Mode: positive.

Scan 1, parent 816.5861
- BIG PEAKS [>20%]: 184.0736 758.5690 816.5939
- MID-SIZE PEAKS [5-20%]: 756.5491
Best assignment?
Ion formula probably C46H84NNaO7P+. This scan alone may not settle the call. Retention 6.7 min.

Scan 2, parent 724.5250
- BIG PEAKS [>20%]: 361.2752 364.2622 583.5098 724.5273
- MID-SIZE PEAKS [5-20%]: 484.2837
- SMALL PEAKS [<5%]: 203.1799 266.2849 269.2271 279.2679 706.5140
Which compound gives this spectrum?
A weak lead: PE O-36:5, C41H74NO7P, [M+H]+. Retention 6.7 min.
Peaks:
m/z 724.5273 C41H75NO7P+ (precursor)
m/z 706.5140 C41H73NO6P+ (loss of H2O)
m/z 583.5098 C39H67O3+
m/z 484.2837 C25H43NO6P+
m/z 361.2752 C23H37O3+
m/z 279.2679 C19H35O+
m/z 266.2849 C18H36N+
m/z 203.1799 C15H23+

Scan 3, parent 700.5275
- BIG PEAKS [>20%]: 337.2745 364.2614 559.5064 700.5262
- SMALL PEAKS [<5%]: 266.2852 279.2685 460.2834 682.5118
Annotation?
A weak lead: PE O-34:3, C39H74NO7P, [M+H]+. Retention 6.8 min.
Peaks:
m/z 700.5262 C39H75NO7P+ (precursor)
m/z 559.5064 C37H67O3+
m/z 460.2834 C23H43NO6P+
m/z 364.2614 C18H39NO4P+
m/z 337.2745 C21H37O3+
m/z 279.2685 C19H35O+

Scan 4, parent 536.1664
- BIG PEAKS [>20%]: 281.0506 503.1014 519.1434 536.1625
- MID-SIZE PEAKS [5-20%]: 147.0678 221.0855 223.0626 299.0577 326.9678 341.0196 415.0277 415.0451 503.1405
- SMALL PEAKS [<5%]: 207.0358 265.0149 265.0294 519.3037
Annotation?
Reads as siloxane background ion. Retention 7.0 min.

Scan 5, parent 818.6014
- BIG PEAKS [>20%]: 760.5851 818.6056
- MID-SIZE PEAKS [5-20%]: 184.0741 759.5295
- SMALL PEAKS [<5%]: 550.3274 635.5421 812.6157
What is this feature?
Ion formula probably C48H85NO7P+. Retention 7.1 min.

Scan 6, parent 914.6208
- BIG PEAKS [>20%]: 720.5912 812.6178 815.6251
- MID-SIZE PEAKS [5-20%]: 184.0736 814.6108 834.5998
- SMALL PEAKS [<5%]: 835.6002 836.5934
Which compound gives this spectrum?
Ion formula probably C51H90NNaO9P+. Another ion of the same compound would help confirm this. Retention 7.1 min.
Peaks:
m/z 835.6002 C50H85NaO6P+ (loss of CH5NO3)

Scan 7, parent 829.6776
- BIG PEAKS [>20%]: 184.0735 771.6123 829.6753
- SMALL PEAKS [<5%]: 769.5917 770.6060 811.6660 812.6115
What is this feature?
Ion formula probably C47H94N2O7P+. Retention 7.2 min.
Peaks:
m/z 829.6753 C47H94N2O7P+ (precursor)
m/z 770.6060 C44H85NO7P+ (loss of C3H9N)
m/z 184.0735 C5H15NO4P+

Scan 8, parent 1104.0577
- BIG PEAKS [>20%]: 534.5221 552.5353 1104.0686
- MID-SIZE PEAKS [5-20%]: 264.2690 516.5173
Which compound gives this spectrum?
Ion formula probably C70H139N2O6+. Some main peaks are unassigned, so the spectrum may be mixed. Retention 7.3 min.

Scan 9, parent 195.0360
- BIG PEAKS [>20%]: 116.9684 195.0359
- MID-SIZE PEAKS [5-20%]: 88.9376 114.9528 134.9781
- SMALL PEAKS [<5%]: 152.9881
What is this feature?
Reads as inorganic or metal-containing ion. Retention 7.5 min.

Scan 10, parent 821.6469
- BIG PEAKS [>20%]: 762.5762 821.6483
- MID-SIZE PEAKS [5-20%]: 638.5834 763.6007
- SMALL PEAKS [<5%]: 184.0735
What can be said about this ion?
Likely the lipid SM 41:2;O2 (C46H91N2O6P, [M+Na]+). Retention 7.6 min.
Peaks:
m/z 821.6483 C46H91N2NaO6P+ (precursor)
m/z 763.6007 C44H85NaO6P+ (loss of C2H6N2)
m/z 762.5762 C43H82NNaO6P+ (loss of C3H9N)

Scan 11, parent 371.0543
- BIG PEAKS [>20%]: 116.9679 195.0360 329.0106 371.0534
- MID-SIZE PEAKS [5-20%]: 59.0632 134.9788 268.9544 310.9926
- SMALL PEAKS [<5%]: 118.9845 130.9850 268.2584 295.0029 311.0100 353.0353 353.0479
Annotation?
Reads as metal adduct ion. Retention 7.6 min.

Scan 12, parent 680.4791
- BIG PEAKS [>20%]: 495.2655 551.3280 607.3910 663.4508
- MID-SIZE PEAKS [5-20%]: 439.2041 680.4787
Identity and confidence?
Likely Tris(2,4-di-tert-butylphenyl)phosphate, CC(C)(C)c1ccc(OP(=O)(Oc2ccc(C(C)(C)C)cc2C(C)(C)C)Oc2ccc(C(C)(C)C)cc2C(C)(C)C)c(C(C)(C)C)c1 or a close isomer (C42H63O4P, [M+NH4]+). Likely class: Organic phosphoric acids and derivatives. Retention 7.7 min.
Candidates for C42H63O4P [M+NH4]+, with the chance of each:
Tris(2,4-di-tert-butylphenyl)phosphate, CC(C)(C)c1ccc(OP(=O)(Oc2ccc(C(C)(C)C)cc2C(C)(C)C)Oc2ccc(C(C)(C)C)cc2C(C)(C)C)c(C(C)(C)C)c1, p=0.36
tris(3,5-ditert-butylphenyl) phosphate, CC(C)(C)c1cc(OP(=O)(Oc2cc(C(C)(C)C)cc(C(C)(C)C)c2)Oc2cc(C(C)(C)C)cc(C(C)(C)C)c2)cc(C(C)(C)C)c1, p=0.04
none of these, p=0.60
Peaks:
m/z 680.4787 C42H67NO4P+ (precursor)
m/z 663.4508 C42H64O4P+ (loss of NH3)
m/z 607.3910 C38H56O4P+ (loss of C4H11N)
m/z 551.3280 C34H48O4P+
m/z 495.2655 C30H40O4P+
m/z 439.2041 C26H32O4P+

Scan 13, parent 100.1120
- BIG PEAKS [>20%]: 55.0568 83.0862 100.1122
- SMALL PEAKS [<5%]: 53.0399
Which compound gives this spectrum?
Composition C6H14N+; not identified further. Retention 7.7 min.

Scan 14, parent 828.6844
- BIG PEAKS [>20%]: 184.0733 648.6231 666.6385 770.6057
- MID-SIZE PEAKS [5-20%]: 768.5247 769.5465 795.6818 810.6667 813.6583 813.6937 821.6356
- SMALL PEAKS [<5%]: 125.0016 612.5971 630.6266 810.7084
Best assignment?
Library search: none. Formula: undetermined. Precursor loses C6H10O5 to 666.6385, C6H12O6 to 648.6231. Retention 7.8 min.

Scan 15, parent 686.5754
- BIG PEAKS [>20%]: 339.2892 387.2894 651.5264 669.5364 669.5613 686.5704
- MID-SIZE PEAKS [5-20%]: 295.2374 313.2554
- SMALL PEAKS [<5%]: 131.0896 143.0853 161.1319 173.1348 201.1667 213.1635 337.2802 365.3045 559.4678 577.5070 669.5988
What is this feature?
Composition C43H76NO5+; not identified further. Retention 7.8 min.

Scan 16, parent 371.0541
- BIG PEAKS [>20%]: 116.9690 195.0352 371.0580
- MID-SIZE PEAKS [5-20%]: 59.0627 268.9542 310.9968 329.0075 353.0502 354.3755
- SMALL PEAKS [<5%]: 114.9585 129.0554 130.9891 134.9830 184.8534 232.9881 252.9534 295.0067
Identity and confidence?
Reads as metal adduct ion. Retention 8.0 min.

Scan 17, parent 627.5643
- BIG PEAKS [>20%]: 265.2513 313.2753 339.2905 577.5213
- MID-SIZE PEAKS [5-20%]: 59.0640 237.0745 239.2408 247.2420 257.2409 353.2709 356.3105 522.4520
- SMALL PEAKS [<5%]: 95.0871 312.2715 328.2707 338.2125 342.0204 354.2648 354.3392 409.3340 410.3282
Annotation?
Composition C37H75N2O5+; not identified further. Another ion of the same compound would help confirm this. Retention 8.0 min.

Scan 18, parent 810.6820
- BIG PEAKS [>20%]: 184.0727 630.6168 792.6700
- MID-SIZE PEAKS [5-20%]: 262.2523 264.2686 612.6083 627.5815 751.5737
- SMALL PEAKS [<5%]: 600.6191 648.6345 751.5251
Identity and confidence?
A weak lead: HexCer 42:2;O2, C48H91NO8, [M+H]+. Retention 8.0 min.
Peaks:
m/z 792.6700 C48H90NO7+ (loss of H2O)
m/z 648.6345 C42H82NO3+
m/z 630.6168 C42H80NO2+
m/z 612.6083 C42H78NO+
m/z 264.2686 C18H34N+
m/z 262.2523 C18H32N+
m/z 184.0727 C9H12O4+•

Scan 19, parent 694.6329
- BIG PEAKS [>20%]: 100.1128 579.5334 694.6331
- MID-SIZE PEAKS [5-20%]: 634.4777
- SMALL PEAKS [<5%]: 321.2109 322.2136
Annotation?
Ion formula probably C43H84NO5+. Retention 8.0 min.
Peaks:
m/z 694.6331 C43H84NO5+ (precursor)
m/z 579.5334 C37H71O4+
m/z 100.1128 C6H14N+

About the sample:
Organism: Homo sapiens
Time: about 3 weeks, before tenth ECT
Clinical group: treatment-resistant depression
Treatment: electroconvulsive therapy
Material: blood plasma
Method: QTOF positive mode
Dataset: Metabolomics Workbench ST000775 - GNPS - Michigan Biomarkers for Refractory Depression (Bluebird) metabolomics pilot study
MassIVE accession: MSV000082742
